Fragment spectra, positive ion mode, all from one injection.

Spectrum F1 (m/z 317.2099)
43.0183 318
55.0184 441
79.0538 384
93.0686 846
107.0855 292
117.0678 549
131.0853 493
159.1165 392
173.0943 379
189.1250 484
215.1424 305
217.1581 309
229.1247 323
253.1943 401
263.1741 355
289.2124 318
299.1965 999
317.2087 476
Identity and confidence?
Losses from the precursor: CH2O2 + H2O to 253.1943. Small ions: 159.1165 C12H15+, 131.0853 C10H11+, 107.0855 C8H11+, 79.0538 C6H7+, 43.0183 C2H3O+. Formula: undetermined. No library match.

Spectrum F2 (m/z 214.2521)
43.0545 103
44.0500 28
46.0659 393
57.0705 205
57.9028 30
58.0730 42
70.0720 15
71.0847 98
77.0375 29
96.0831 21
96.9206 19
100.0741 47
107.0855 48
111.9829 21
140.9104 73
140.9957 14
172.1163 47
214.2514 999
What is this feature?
Small ions: 44.0500 C2H6N+, 43.0545 C3H7+. Formula: undetermined. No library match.

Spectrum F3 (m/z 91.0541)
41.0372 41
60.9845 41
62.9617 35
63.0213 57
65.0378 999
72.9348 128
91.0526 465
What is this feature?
Tentative composition C7H7+. The call may need more than this one scan.
Peak assignments: 65.0378 = C5H5+

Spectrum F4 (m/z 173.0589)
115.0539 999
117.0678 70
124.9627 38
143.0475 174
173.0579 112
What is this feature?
Tentative composition C11H9O2+. The call may need more than this one scan.
Peak assignments: 115.0539 = C9H7+; 173.0579 = precursor

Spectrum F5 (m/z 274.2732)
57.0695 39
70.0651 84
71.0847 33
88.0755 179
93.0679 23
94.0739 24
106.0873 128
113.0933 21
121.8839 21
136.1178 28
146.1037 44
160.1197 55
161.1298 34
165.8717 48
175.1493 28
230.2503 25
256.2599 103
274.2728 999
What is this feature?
[M+H]+ of C16H35NO2; a weak lead is Lauryldiethanolamine, CCCCCCCCCCCCN(CCO)CCO or something close to it.

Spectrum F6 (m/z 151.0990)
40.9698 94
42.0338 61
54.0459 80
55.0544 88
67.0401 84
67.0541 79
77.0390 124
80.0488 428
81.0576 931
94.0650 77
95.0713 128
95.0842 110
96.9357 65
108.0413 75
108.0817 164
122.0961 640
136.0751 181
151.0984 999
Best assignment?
Small ions: 136.0751 C8H10NO+, 122.0961 C8H12N+, 94.0650 C6H8N+, 80.0488 C5H6N+, 77.0390 C6H5+, 42.0338 C2H4N+. Often a marker: 136.0751 (tyrosine immonium); isomers are possible. Formula: undetermined. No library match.

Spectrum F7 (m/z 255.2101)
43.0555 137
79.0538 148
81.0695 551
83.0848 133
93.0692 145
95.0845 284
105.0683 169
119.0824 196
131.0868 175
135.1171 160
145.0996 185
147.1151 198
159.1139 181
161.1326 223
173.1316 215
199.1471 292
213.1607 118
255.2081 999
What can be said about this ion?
Losses from the precursor: C4H8 to 199.1471. Small ions: 173.1316 C13H17+, 161.1326 C12H17+, 135.1171 C10H15+, 93.0692 C7H9+, 83.0848 C6H11+, 81.0695 C6H9+, 79.0538 C6H7+. Formula: undetermined. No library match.

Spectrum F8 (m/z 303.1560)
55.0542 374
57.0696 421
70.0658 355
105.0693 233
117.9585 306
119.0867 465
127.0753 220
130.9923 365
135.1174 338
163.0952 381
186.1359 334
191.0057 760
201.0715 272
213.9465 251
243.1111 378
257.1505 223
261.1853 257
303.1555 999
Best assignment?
Losses from the precursor: CH2O2 to 257.1505. Small ions: 127.0753 C7H11O2+, 105.0693 C8H9+, 57.0696 C4H9+, 55.0542 C4H7+. Formula: undetermined. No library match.

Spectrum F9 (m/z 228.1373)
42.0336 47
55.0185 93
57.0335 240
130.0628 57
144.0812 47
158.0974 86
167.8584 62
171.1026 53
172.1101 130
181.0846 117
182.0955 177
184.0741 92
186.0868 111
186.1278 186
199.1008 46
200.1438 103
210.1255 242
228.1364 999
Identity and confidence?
Losses from the precursor: H2O to 210.1255, C2H2O to 186.1278, C2H6O to 182.0955. Small ions: 57.0335 C3H5O+, 42.0336 C2H4N+. Formula: undetermined. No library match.

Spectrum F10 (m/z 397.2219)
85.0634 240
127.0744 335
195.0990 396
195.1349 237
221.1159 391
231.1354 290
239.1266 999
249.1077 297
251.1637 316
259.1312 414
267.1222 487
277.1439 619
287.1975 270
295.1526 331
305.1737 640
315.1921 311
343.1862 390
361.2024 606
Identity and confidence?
Tentative composition C21H33O7+.

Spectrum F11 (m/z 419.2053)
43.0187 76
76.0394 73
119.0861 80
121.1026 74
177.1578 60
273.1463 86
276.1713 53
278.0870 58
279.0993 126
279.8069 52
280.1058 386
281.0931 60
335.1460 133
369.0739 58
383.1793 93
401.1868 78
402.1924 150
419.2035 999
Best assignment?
Losses from the precursor: C6H10O4 to 273.1463. Small ions: 76.0394 C2H6NO2+. Formula: undetermined. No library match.

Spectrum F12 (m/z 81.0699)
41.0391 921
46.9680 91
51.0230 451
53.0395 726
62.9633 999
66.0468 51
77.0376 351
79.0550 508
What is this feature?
The ion is C6H9+. May be an in-source fragment.
Peak assignments: 41.0391 = C3H5+; 51.0230 = C4H3+; 53.0395 = C4H5+

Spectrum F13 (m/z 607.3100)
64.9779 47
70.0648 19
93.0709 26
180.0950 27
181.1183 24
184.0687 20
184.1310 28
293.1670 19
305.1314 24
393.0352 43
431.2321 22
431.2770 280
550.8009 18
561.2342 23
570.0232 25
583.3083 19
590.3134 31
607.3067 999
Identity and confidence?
Tentative composition C32H47O11+.
Peak assignments: 305.1314 = C24H17+; 431.2770 = C26H39O5+; 607.3067 = precursor

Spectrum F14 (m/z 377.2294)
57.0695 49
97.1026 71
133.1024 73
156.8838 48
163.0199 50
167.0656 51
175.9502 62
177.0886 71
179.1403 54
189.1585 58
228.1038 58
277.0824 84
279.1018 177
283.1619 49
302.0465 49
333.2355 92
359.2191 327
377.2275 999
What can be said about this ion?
Tentative composition C20H34NaO5+.

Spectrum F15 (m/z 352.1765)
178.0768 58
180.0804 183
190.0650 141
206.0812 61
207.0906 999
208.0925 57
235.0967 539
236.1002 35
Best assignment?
Likely CC(C)C(NCc1ccc(-c2ccccc2-c2nn[nH]n2)cc1)C(=O)O (C19H21N5O2, [M+H]+).
Candidates for C19H21N5O2 [M+H]+, with the chance of each: 0.74 CC(C)C(NCc1ccc(-c2ccccc2-c2nn[nH]n2)cc1)C(=O)O; 0.26 not listed
Peak assignments: 180.0804 = C13H10N+; 190.0650 = C14H8N+; 207.0906 = C14H11N2+; 235.0967 = C14H11N4+

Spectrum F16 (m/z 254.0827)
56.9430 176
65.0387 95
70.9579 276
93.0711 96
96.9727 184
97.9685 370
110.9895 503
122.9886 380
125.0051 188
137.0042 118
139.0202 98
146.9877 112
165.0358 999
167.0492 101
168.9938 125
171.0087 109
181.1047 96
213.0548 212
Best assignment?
Reads as iron adduct ion (FeC11H20NO2+).

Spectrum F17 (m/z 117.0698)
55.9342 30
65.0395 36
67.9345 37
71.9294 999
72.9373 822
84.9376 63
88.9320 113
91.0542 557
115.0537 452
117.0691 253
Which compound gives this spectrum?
Small ions: 115.0537 C9H7+, 91.0542 C7H7+. Often a marker: 91.0542 (benzyl or tropylium); isomers are possible. Formula: undetermined. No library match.

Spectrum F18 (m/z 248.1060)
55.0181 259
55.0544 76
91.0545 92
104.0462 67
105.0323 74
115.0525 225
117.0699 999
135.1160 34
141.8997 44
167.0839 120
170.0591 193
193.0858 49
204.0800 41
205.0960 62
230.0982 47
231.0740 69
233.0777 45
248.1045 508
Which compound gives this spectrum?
Losses from the precursor: C6H6 to 170.0591. Formula candidates: C17H14NO+, score 0.73; C9H18N3O3S+, score 0.27. If right, neutral C17H13NO, [M+H]+. Assuming C17H14NO+: assigned ions: 204.0800 C15H10N+, 170.0591 C11H8NO+, 117.0699 C9H9+, 105.0323 C7H5O+, 91.0545 C7H7+, 55.0544 C4H7+, 55.0181 C3H3O+. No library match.

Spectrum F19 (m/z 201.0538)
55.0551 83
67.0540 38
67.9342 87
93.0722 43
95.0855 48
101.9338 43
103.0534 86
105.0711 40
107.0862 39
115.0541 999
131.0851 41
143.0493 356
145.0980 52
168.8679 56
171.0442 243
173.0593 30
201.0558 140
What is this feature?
Tentative composition C12H9O3+. The call may need more than this one scan.
Candidates for C12H10O4 [M+H-H2O]+, with the chance of each: 0.30 Piperic Acid, O=C(O)C=CC=Cc1ccc2c(c1)OCO2; 0.70 not listed
Peak assignments: 103.0534 = C8H7+; 115.0541 = C9H7+; 143.0493 = C10H7O+; 171.0442 = C11H7O2+; 201.0558 = precursor

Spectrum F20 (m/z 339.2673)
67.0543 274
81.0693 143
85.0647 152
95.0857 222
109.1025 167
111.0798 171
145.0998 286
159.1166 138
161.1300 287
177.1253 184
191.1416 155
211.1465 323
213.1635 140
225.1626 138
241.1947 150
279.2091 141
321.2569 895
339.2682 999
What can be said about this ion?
Losses from the precursor: H2O to 321.2569. Small ions: 159.1166 C12H15+, 95.0857 C7H11+, 85.0647 C5H9O+, 81.0693 C6H9+, 67.0543 C5H7+. Formula: undetermined. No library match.

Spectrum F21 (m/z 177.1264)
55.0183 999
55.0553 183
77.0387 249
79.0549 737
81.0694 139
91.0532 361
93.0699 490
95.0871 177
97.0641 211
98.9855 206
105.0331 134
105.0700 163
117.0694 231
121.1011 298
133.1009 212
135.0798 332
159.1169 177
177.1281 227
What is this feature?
Losses from the precursor: H2O to 159.1169, C3H6 to 135.0798. Small ions: 159.1169 C12H15+, 135.0798 C9H11O+, 133.1009 C10H13+, 121.1011 C9H13+, 117.0694 C9H9+, 105.0700 C8H9+, 93.0699 C7H9+, 81.0694 C6H9+, 77.0387 C6H5+, 55.0183 C3H3O+. Formula: undetermined. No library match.

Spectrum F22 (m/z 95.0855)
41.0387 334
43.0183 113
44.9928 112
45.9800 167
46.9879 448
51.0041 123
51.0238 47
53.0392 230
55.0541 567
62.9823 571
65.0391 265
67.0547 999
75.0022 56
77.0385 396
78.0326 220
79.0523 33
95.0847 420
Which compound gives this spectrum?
Tentative composition C7H11+. The call may need more than this one scan.
Peak assignments: 41.0387 = C3H5+; 51.0238 = C4H3+; 53.0392 = C4H5+; 55.0541 = C4H7+; 65.0391 = C5H5+; 67.0547 = C5H7+; 95.0847 = precursor

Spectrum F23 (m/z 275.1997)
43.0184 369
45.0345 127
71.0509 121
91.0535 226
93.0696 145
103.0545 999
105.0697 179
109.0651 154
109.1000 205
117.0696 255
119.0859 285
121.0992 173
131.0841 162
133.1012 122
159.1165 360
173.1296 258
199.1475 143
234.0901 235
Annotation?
The ion is C18H27O2+. A better scan would help confirm this.
Peak assignments: 43.0184 = C2H3O+; 91.0535 = C7H7+; 93.0696 = C7H9+; 103.0545 = C8H7+; 105.0697 = C8H9+; 109.0651 = C7H9O+; 109.1000 = C8H13+; 117.0696 = C9H9+; 119.0859 = C9H11+; 133.1012 = C10H13+; 159.1165 = C12H15+; 199.1475 = C15H19+

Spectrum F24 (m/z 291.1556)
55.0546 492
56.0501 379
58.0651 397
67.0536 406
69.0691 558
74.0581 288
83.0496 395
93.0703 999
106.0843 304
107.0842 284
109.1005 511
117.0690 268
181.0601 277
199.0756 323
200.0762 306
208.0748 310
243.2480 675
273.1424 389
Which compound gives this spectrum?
Small ions: 109.1005 C8H13+, 93.0703 C7H9+, 83.0496 C5H7O+, 69.0691 C5H9+, 67.0536 C5H7+, 58.0651 C3H8N+, 55.0546 C4H7+. Formula: undetermined. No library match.

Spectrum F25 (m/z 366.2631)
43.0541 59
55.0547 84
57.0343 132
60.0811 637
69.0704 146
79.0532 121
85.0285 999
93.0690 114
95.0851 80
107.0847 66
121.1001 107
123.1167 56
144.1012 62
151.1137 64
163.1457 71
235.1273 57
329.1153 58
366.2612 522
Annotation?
A weak lead: CAR 14:3, C21H35NO4, [M+H]+.
Peak assignments: 43.0541 = C3H7+; 55.0547 = C4H7+; 57.0343 = C3H5O+; 60.0811 = C3H10N+; 69.0704 = C5H9+; 79.0532 = C6H7+; 85.0285 = C4H5O2+; 93.0690 = C7H9+; 95.0851 = C7H11+; 107.0847 = C8H11+; 121.1001 = C9H13+; 123.1167 = C9H15+; 144.1012 = C7H14NO2+; 366.2612 = precursor

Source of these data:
Sample origin: Homo sapiens
MS platform: 6545 Q-TOF LC/MS
Study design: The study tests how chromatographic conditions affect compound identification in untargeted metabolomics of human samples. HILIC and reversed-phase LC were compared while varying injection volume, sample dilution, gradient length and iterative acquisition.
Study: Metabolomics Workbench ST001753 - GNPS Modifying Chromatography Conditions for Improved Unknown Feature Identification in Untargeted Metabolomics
